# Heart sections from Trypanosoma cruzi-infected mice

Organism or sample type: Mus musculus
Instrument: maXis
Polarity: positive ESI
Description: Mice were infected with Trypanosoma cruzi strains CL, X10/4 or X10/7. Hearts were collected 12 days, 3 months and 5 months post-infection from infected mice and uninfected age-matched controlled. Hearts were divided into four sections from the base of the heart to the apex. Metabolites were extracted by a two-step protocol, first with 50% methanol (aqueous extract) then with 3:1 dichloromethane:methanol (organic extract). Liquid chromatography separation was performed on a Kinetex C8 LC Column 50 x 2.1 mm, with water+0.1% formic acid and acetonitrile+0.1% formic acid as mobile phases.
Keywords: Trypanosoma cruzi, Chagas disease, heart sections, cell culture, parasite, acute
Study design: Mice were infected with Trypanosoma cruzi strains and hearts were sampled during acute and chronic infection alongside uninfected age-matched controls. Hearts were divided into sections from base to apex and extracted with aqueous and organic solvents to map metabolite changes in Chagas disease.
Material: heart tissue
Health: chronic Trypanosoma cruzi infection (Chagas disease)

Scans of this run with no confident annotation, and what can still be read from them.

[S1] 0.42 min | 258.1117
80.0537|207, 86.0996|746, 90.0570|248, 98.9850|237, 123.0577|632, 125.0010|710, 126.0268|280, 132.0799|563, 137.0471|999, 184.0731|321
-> The ion is C8H21NO6P+.

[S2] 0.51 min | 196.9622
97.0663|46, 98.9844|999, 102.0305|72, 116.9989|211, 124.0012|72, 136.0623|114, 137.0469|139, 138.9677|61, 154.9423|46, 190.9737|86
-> Reads as inorganic or metal-containing ion.

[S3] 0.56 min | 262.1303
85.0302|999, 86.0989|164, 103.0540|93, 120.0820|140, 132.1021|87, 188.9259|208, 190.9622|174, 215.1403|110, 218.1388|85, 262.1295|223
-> Likely formula C11H19NO6 ([M+H]+, ion C11H20NO6+). This scan alone may not settle the call.
Fragment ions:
262.1295 precursor
218.1388 C10H20NO4+
132.1021 C6H14NO2+
120.0820 C8H10N+
103.0540 C8H7+
85.0302 C4H5O2+

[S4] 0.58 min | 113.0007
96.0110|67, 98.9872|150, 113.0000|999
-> Ion formula probably CH6O4P+.

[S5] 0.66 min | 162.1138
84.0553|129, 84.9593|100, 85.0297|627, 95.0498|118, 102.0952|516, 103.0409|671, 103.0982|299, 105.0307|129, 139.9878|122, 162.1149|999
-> The ion is C7H16NO3+. This scan alone may not settle the call.

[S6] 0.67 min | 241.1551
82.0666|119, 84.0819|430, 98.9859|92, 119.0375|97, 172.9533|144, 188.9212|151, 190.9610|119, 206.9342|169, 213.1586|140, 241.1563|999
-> Ion formula probably C12H21N2O3+. This scan alone may not settle the call.

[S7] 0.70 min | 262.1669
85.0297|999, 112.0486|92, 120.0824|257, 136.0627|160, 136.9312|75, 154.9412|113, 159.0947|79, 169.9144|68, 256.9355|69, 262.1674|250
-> Likely formula C12H23NO5 ([M+H]+, ion C12H24NO5+). This scan alone may not settle the call.
Fragment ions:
262.1674 precursor
136.0627 C4H10NO4+
120.0824 C8H10N+
85.0297 C4H5O2+

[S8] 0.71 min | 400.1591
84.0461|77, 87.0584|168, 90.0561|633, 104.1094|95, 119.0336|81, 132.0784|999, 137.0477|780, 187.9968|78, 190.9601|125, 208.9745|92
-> Small ions: 104.1094 C5H14NO+, 90.0561 C3H8NO2+, 84.0461 C4H6NO+. No confident formula. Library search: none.

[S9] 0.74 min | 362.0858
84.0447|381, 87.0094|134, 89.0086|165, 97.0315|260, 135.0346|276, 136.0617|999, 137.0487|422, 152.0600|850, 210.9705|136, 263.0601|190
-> Likely formula C11H16N5O7P ([M+H]+, ion C11H17N5O7P+). This scan alone may not settle the call.
Fragment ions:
87.0094 C3H3O3+
84.0447 C4H6NO+
Ranked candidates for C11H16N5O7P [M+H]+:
16% COP(=O)(O)OCC1OC(n2cnc3c(N)ncnc32)C(O)C1O
7% 2'-O-methyladenosine 5'-monophosphate, COC1C(O)C(COP(=O)(O)O)OC1n1cnc2c(N)ncnc21
3% COCC1OC(n2cnc3c(N)ncnc32)C(O)C1OP(=O)(O)O
74% other

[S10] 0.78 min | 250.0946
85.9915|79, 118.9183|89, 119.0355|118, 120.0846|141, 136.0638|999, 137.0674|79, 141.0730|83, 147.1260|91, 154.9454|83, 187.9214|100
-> Likely formula C10H11N5O3 ([M+H]+, ion C10H12N5O3+). This scan alone may not settle the call.
Fragment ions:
136.0638 C5H6N5+
119.0355 C5H3N4+

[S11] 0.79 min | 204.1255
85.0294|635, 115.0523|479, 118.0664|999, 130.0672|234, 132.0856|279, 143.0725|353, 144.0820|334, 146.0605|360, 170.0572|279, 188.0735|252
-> Small ions: 85.0294 C4H5O2+. No confident formula. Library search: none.

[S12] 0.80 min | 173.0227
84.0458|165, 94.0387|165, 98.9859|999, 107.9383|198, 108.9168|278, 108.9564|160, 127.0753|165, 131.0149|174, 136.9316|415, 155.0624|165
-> The ion is C3H10O6P+. This scan alone may not settle the call. Much of the strong signal is not assigned to this ion.

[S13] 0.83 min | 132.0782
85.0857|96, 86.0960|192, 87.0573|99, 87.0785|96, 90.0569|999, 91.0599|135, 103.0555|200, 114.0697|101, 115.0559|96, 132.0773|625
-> Tentatively Creatine, CN(CC(=O)O)C(=N)N (C4H9N3O2, [M+H]+). Class: Carboxylic acids and derivatives. This scan alone may not settle the call.
Fragment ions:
132.0773 precursor
90.0569 C3H8NO2+
87.0573 C3H7N2O+
Ranked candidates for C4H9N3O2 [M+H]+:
62% Creatine, CN(CC(=O)O)C(=N)N
4% 2-carbamimidamidopropanoic acid, CC(NC(=N)N)C(=O)O
3% 2-[[(E)-aminomethylideneamino]-methylamino]acetic acid, CN(CC(=O)O)N=CN
31% other

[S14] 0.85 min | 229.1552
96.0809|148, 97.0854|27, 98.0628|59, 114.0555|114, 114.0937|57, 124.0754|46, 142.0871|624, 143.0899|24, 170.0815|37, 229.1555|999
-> Tentatively Tmap, CC(C(=O)N1CCCC1C(=O)[O-])[N+](C)(C)C (C11H21N2O3, [M]+).
Fragment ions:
229.1555 precursor
170.0815 C8H12NO3+
142.0871 C7H12NO2+
124.0754 C7H10NO+
114.0937 C6H12NO+
114.0555 C5H8NO2+
96.0809 C6H10N+
Ranked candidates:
69% Tmap, CC(C(=O)N1CCCC1C(=O)[O-])[N+](C)(C)C as [M]+
3% C[N+](C)(C)CCC(=O)N1CCCC1C(=O)O as [M]+ (in silico)
28% other

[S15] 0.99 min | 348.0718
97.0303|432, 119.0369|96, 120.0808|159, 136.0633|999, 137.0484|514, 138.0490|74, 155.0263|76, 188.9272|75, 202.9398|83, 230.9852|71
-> Tentatively adenosine 5'-monophosphate, Nc1ncnc2c1ncn2C1OC(COP(=O)(O)O)C(O)C1O (C10H14N5O7P, [M+H]+).
Fragment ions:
120.0808 C8H10N+
97.0303 C5H5O2+
Ranked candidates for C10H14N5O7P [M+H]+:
59% adenosine 5'-monophosphate, Nc1ncnc2c1ncn2C1OC(COP(=O)(O)O)C(O)C1O
10% 2'-Adenylic acid, Nc1ncnc2c1ncn2C1OC(CO)C(O)C1OP(=O)(O)O
5% 7-(5-O-phosphono-ribofuranosyl)-7H-purin-2-amine, N=c1nc2ncn(C3OC(COP(=O)(O)O)C(O)C3O)c2c[nH]1
5% 3'-AMP, Nc1ncnc2c1ncn2C1OC(CO)C(OP(=O)(O)O)C1O
21% other

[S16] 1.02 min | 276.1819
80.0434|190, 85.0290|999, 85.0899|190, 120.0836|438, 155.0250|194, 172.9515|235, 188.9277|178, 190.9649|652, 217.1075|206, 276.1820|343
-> Ion formula probably C13H26NO5+. This scan alone may not settle the call. Much of the strong signal is not assigned to this ion.

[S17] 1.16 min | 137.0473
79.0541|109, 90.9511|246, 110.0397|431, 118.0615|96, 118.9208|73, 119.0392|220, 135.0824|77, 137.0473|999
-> The ion is C5H5N4O+. This scan alone may not settle the call.

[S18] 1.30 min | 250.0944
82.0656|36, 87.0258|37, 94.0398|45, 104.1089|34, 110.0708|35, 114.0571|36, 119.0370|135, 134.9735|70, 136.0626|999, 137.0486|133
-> Likely formula C10H11N5O3 ([M+H]+, ion C10H12N5O3+).
Fragment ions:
136.0626 C5H6N5+
119.0370 C5H3N4+
94.0398 C4H4N3+
Ranked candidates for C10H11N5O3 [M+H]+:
10% Nc1ncnc2c1ncn2C1OC(CO)C=C1O
6% Nc1ncnc2c1ncn2C1C=C(O)C(CO)O1 (in silico)
3% Nc1ncnc2c1ncn2C1OC(CO)C2OC21
81% other

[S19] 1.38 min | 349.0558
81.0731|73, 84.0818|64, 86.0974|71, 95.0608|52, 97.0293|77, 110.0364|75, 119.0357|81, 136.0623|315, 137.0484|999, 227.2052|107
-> [M+H]+ of C10H13N4O8P; probably Inosine-5'-monophosphate, O=c1nc[nH]c2c1ncn2C1OC(COP(=O)(O)O)C(O)C1O or a near isomer.
Fragment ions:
136.0623 C4H10NO4+
97.0293 C5H5O2+
95.0608 C5H7N2+
84.0818 C5H10N+
Ranked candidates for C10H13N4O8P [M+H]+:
48% Inosine-5'-monophosphate, O=c1nc[nH]c2c1ncn2C1OC(COP(=O)(O)O)C(O)C1O
9% inosine 3'-monophosphate, O=P(O)(O)OC1C(CO)OC(n2cnc3c(O)ncnc32)C1O
9% Inosine 2'-phosphate, O=c1nc[nH]c2c1ncn2C1OC(CO)C(O)C1OP(=O)(O)O
34% other

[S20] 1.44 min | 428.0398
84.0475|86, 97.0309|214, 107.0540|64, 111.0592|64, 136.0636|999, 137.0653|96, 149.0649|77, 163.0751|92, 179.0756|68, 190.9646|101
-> [M+H]+ of C10H15N5O10P2; probably Adenosine 5'-diphosphate, Nc1ncnc2c1ncn2C1OC(COP(=O)(O)OP(=O)(O)O)C(O)C1O or a near isomer. Class: Purine nucleotides.
Ranked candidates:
26% Adenosine 3',5'-diphosphate, Nc1ncnc2c1ncn2C1OC(COP(=O)(O)O)C(OP(=O)(O)O)C1O as [M+H]+
11% Adenosine 5'-diphosphate, Nc1ncnc2c1ncn2C1OC(COP(=O)(O)OP(=O)(O)O)C(O)C1O as [M+H]+
4% adenosine-2'-5'-diphosphate, Nc1ncnc2c1ncn2C1OC(COP(=O)(O)O)C(O)C1OP(=O)(O)O as [M+H]+
3% Nc1ncnc2c1ncn2C1OC(CO[P+](O)(O)OP(=O)(O)O)C(O)C1O as [M]+
56% other

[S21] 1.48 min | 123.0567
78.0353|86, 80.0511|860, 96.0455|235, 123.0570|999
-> Tentatively Nicotinamide, NC(=O)c1cccnc1 (C6H6N2O, [M+H]+). This scan alone may not settle the call.
Fragment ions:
123.0570 precursor
96.0455 C5H6NO+
80.0511 C5H6N+
78.0353 C5H4N+
Ranked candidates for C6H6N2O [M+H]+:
54% Nicotinamide, NC(=O)c1cccnc1
46% other

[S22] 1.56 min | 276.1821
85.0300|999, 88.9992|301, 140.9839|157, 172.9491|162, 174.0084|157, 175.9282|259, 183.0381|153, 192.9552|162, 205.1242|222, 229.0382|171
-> Ion formula probably C13H26NO5+. This scan alone may not settle the call. Much of the strong signal is not assigned to this ion.

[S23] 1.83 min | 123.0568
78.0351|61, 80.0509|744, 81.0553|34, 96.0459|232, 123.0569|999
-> Ion formula probably C4H12O2P+. Possibly formed in the source.

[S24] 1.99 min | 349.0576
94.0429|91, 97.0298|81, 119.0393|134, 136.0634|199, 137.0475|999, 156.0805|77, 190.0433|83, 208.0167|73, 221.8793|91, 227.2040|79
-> Ion formula probably C10H14N4O8P+.
Fragment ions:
208.0167 C9H7NO3P+
97.0298 C5H5O2+
Ranked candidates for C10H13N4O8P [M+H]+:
36% Inosine-5'-monophosphate, O=c1nc[nH]c2c1ncn2C1OC(COP(=O)(O)O)C(O)C1O
64% other

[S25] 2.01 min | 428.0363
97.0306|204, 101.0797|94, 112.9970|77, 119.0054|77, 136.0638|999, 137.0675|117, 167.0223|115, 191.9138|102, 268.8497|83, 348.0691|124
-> [M+H]+ of C10H15N5O10P2; probably Adenosine 5'-diphosphate, Nc1ncnc2c1ncn2C1OC(COP(=O)(O)OP(=O)(O)O)C(O)C1O or a near isomer. Class: Purine nucleotides.
Fragment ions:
97.0306 C5H5O2+
Ranked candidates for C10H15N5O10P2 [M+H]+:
22% Adenosine 5'-diphosphate, Nc1ncnc2c1ncn2C1OC(COP(=O)(O)OP(=O)(O)O)C(O)C1O
12% Adenosine 3',5'-diphosphate, Nc1ncnc2c1ncn2C1OC(COP(=O)(O)O)C(OP(=O)(O)O)C1O
7% adenosine-2'-5'-diphosphate, Nc1ncnc2c1ncn2C1OC(COP(=O)(O)O)C(O)C1OP(=O)(O)O
3% Nc1ncnc2c1ncn2C1OC(CO)C(OP(=O)(O)OP(=O)(O)O)C1O
56% other

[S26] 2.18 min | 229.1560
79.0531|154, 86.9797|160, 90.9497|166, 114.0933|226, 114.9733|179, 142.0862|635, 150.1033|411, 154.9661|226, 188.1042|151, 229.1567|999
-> Ion formula probably C11H21N2O3+. This scan alone may not settle the call.

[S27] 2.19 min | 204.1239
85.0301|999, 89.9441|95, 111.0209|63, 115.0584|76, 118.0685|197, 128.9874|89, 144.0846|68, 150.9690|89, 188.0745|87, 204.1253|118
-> Ion formula probably C9H18NO4+.
Fragment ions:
204.1253 precursor
85.0301 C4H5O2+

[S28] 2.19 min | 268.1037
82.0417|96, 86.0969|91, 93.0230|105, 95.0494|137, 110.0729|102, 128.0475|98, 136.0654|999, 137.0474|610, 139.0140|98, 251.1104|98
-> Tentatively Adenosine, Nc1ncnc2c1ncn2C1OC(CO)C(O)C1O or a related isomer (C10H13N5O4, [M+H]+).
Fragment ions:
139.0140 C5H3N2O3+
137.0474 C5H5N4O+
128.0475 C4H6N3O2+
110.0729 C5H8N3+
95.0494 C6H7O+
82.0417 C3H4N3+
Ranked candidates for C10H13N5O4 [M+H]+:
16% Adenosine, Nc1ncnc2c1ncn2C1OC(CO)C(O)C1O
4% 2-(6-aminopurin-9-yl)-5-methoxyoxolane-3,4-diol, COC1OC(n2cnc3c(N)ncnc32)C(O)C1O
3% 2-(6-aminopurin-9-yl)oxane-3,4,5-triol, Nc1ncnc2c1ncn2C1OCC(O)C(O)C1O
77% other

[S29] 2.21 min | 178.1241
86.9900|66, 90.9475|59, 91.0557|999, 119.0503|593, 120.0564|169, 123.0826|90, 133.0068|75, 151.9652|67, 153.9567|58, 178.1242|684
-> The ion is C11H16NO+. This scan alone may not settle the call.
Fragment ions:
178.1242 precursor
123.0826 C8H11O+
119.0503 C8H7O+
91.0557 C7H7+

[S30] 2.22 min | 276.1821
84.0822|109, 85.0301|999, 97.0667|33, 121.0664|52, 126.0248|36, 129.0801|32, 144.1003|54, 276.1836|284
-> Ion formula probably C13H26NO5+.
Fragment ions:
276.1836 precursor
121.0664 C8H9O+
85.0301 C4H5O2+
84.0822 C5H10N+

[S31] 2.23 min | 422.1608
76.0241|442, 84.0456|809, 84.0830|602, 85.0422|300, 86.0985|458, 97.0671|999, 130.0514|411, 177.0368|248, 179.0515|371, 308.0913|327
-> Likely formula C16H27N3O8S ([M+H]+, ion C16H28N3O8S+).
Fragment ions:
130.0514 C5H8NO3+
97.0671 C6H9O+
86.0985 C5H12N+
84.0830 C5H10N+
84.0456 C4H6NO+

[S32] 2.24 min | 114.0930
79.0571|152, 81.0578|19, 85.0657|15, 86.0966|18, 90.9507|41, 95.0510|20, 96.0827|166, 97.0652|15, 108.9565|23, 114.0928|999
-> Neutral losses: H2O to 96.0827, H2O + NH3 to 79.0571. Small ions: 96.0827 C6H10N+, 86.0966 C5H12N+. No confident formula. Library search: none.

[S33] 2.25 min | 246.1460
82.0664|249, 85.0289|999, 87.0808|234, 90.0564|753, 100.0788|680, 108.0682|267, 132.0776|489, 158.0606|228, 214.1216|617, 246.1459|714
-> Neutral losses: CH4O to 214.1216. Small ions: 90.0564 C3H8NO2+, 82.0664 C5H8N+. No confident formula. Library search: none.

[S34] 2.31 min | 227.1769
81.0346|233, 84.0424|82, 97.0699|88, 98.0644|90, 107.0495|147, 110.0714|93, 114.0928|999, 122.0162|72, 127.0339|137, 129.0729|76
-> Ion formula probably C12H23N2O2+. This scan alone may not settle the call.
Fragment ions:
114.0928 C6H12NO+
107.0495 C7H7O+
81.0346 C5H5O+
